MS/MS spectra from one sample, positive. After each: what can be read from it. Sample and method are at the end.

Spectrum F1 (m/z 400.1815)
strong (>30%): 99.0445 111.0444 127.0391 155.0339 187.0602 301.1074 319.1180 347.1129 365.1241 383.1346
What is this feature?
Ion formula C15H30NO11+; adduct and structure open. This scan alone may not settle the call. Much of the strong signal is not assigned to this ion. RT = 201 s

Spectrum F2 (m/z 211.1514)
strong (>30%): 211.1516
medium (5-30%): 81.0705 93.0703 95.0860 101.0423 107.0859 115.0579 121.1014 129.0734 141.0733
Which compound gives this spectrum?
Ranked ion formulas (unconfirmed): C13H23S+, score 0.88. Assuming C13H23S+: fragments: 141.0733 C8H13S+, 129.0734 C7H13S+, 121.1014 C9H13+, 115.0579 C6H11S+, 107.0859 C8H11+, 101.0423 C5H9S+, 95.0860 C7H11+, 93.0703 C7H9+, 81.0705 C6H9+. RT = 208 s

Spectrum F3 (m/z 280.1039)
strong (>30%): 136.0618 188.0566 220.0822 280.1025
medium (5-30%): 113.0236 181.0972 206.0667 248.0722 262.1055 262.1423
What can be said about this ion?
Small ions: 113.0236 C5H5O3+. RT = 195 s

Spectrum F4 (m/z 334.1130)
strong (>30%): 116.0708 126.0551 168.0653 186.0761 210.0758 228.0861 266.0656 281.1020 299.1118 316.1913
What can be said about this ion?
Likely formula C13H19NO9 ([M+H]+, ion C13H20NO9+). RT = 214 s.
Peak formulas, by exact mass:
  210.0758 C10H12NO4+
  186.0761 C8H12NO4+
  168.0653 C8H10NO3+
  126.0551 C6H8NO2+
  116.0708 C5H10NO2+

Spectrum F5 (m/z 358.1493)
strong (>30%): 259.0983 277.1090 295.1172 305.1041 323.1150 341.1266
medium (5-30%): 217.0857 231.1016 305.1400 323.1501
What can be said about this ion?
Likely formula C16H20O8 ([M+NH4]+, ion C16H24NO8+). RT = 217 s

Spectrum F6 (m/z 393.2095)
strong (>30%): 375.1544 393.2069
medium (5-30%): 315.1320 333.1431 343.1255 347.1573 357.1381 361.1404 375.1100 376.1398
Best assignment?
Not annotated. RT = 217 s

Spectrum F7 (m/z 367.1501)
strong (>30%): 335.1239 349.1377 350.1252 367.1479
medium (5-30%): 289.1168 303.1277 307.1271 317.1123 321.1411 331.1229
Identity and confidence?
Ion formula C17H23N2O7+; adduct and structure open. This scan alone may not settle the call. RT = 202 s

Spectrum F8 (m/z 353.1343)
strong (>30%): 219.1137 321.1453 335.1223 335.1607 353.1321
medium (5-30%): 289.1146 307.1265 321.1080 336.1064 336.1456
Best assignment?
Tentative composition C16H21N2O7+. This scan alone may not settle the call. RT = 189 s

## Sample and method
Source given for the study: environmental samples
Acquired on: Q Exactive
Extract: solid-phase extraction, PPL cartridge
Setting: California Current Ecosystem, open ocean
Material: seawater dissolved organic matter
Title: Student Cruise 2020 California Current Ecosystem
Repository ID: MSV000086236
